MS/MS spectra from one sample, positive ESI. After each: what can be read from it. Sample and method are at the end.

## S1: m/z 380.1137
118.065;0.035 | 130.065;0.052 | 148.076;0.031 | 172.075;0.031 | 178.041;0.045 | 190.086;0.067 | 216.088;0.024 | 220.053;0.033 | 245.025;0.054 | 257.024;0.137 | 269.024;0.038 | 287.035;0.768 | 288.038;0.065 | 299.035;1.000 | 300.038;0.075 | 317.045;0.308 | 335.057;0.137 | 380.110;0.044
Precursor loses C2H7N to 335.057. Fragments with one fitting formula: 130.065 C9H8N+. RT 101 s.

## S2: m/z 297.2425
67.054;0.222 [C5H7+] | 69.070;0.167 [C5H9+] | 71.086;0.349 [C5H11+] | 81.070;0.397 [C6H9+] | 83.086;0.157 [C6H11+] | 95.086;0.367 [C7H11+] | 99.081;0.302 [C6H11O+] | 109.101;0.215 [C8H13+] | 121.101;0.174 [C9H13+] | 147.117;0.175 [C11H15+] | 173.055;0.548 | 205.081;0.821 | 235.091;0.258 | 237.107;1.000 | 249.107;0.607 | 256.264;0.265 | 257.048;0.211 | 279.232;0.562 [C18H31O2+]
Ion formula C18H33O3+; adduct and structure open. (p = 1.00). RT 104 s.

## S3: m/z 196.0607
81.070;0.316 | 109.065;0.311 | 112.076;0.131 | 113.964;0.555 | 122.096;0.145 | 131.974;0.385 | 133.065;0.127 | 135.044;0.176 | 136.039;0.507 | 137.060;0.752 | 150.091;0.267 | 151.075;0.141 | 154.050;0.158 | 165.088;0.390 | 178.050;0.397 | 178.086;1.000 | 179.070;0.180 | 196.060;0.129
Likely formula C9H9NO4 ([M+H]+, ion C9H10NO4+). RT 102 s.

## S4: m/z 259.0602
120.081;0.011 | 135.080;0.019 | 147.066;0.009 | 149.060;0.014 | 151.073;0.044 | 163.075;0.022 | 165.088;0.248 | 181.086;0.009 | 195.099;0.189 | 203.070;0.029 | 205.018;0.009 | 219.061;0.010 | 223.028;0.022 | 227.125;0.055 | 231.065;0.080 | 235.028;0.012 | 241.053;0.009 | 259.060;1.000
Ion formula C14H11O5+; adduct and structure open. This scan alone may not settle the call. RT 106 s.

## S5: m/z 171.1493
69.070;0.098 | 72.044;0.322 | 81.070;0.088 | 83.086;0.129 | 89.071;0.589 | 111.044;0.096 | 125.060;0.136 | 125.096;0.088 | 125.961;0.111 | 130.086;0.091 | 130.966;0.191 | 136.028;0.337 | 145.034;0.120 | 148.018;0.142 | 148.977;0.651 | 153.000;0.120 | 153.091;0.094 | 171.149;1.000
Best ion formula, uncertain: C9H19N2O+. RT 104 s.

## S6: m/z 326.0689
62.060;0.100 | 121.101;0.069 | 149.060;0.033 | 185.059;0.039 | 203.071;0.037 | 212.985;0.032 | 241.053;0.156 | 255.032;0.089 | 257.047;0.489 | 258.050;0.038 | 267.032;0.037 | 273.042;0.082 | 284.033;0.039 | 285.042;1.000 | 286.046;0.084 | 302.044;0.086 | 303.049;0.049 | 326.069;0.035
Probably not a sample metabolite as such: iron adduct ion, FeC13H20NO5+. (p = 0.72). RT 105 s.

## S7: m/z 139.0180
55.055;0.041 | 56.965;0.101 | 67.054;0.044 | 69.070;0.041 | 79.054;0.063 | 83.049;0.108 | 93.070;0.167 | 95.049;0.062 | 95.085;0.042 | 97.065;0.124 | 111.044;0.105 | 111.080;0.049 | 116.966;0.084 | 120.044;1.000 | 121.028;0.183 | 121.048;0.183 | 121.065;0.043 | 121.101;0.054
Unassigned. RT 99 s.

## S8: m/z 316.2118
62.060;0.062 [C2H8NO+] | 81.070;0.048 [C6H9+] | 102.091;1.000 [C5H12NO+] | 115.039;0.041 [C5H7O3+] | 118.065;0.091 [C8H8N+] | 123.117;0.234 [C9H15+] | 130.065;0.091 [C9H8N+] | 148.076;0.050 [C9H10NO+] | 176.092;0.044 [C7H14NO4+] | 178.042;0.080 | 190.086;0.059 | 216.123;0.132 [C10H18NO4+] | 234.969;0.039 | 245.025;0.080 | 257.024;0.139 | 287.035;0.371 | 299.035;0.322 | 316.212;0.836 [C16H30NO5+ precursor]
Tentatively COC(=O)CCC(=O)OCCN1C(C)(C)CC(O)CC1(C)C or a related isomer (C16H29NO5, [M+H]+). (p = 0.51). RT 102 s.
Ranked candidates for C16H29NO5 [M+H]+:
- COC(=O)CCC(=O)OCCN1C(C)(C)CC(O)CC1(C)C, p=12%
- C=C(CC(=O)OC)OOCCN1C(C)(C)CC(O)CC1(C)C, p=3%
- not listed, p=85%

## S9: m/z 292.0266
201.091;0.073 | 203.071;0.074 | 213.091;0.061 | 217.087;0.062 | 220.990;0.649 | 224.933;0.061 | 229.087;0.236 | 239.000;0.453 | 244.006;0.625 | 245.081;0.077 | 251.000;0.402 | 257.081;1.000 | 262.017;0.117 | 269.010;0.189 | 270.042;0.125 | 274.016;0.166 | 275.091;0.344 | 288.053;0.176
Precursor loses H2O to 274.016, CH2O to 262.017. RT 107 s.

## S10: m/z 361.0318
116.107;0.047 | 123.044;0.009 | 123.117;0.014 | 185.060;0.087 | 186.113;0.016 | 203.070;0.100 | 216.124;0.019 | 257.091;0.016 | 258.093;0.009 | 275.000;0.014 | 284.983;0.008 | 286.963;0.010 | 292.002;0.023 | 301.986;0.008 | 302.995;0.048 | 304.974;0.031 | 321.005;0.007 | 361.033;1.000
Best ion formula, uncertain: C15H14KO8+. Another ion of the same compound would help confirm this. RT 103 s.

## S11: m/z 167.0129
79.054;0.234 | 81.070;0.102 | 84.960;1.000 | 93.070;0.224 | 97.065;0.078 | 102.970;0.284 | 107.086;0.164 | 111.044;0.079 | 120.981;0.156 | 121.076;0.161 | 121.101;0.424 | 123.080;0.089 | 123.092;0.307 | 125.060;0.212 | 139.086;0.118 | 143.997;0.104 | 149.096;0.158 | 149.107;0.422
Reads as inorganic or metal-containing ion. This scan alone may not settle the call. (p = 0.78). RT 101 s.

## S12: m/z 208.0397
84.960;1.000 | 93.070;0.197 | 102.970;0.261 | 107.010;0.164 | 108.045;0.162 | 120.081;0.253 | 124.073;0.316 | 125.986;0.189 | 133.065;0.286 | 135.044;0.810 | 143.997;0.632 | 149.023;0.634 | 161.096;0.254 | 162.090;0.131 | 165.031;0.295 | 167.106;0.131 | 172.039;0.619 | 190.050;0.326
No annotation. RT 100 s.

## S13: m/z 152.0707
67.054;0.040 [C5H7+] | 79.054;0.111 [C6H7+] | 81.070;0.034 | 83.049;0.067 [C5H7O+] | 93.070;0.058 [C7H9+] | 107.049;0.091 [C7H7O+] | 107.086;0.064 | 110.060;1.000 [C6H8NO+] | 111.044;0.065 [C6H7O2+] | 111.063;0.041 | 111.080;0.036 | 111.968;0.072 | 125.060;0.035 | 125.071;0.034 | 129.979;0.044 | 135.044;0.046 [C8H7O2+] | 135.080;0.038 | 152.070;0.155 [C8H10NO2+ precursor]
Tentatively Acetaminophen, CC(=O)Nc1ccc(O)cc1 (C8H9NO2, [M+H]+). (p = 0.51). RT 103 s.
Ranked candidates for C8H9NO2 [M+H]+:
- Acetaminophen, CC(=O)Nc1ccc(O)cc1, p=51%
- 3-Acetamidophenol, CC(=O)Nc1cccc(O)c1, p=13%
- N-(6-oxocyclohexa-1,4-dien-1-yl)acetamide, CC(=O)NC1=CCC=CC1=O, p=3%
- not listed, p=33%

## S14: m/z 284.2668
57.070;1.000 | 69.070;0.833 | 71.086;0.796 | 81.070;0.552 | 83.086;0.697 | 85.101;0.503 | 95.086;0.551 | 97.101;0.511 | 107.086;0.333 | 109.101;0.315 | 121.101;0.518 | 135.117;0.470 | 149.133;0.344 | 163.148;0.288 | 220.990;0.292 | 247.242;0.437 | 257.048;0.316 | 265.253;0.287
Fragments with one fitting formula: 83.086 C6H11+, 81.070 C6H9+, 71.086 C5H11+, 69.070 C5H9+, 57.070 C4H9+. RT 101 s.

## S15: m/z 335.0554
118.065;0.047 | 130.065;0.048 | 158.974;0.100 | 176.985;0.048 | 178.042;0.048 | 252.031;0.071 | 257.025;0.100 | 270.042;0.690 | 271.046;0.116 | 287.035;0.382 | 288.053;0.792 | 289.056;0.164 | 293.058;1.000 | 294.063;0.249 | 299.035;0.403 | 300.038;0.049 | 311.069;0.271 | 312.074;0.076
Likely formula C13H16Cl2N2O4 ([M+H]+, ion C13H17Cl2N2O4+). RT 107 s.

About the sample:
Organism or sample type: Alternaria
Instrument: Q Exactive
Preparation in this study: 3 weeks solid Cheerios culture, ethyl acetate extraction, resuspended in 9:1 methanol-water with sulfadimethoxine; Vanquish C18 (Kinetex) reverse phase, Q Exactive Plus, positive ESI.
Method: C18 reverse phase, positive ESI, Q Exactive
Material: fungal culture extract
Time: 3 weeks
Extract: ethyl acetate
Study: Chemical and Genetic Fungal Diversity
Keywords: LCMS, ALTERNARIA
Accession: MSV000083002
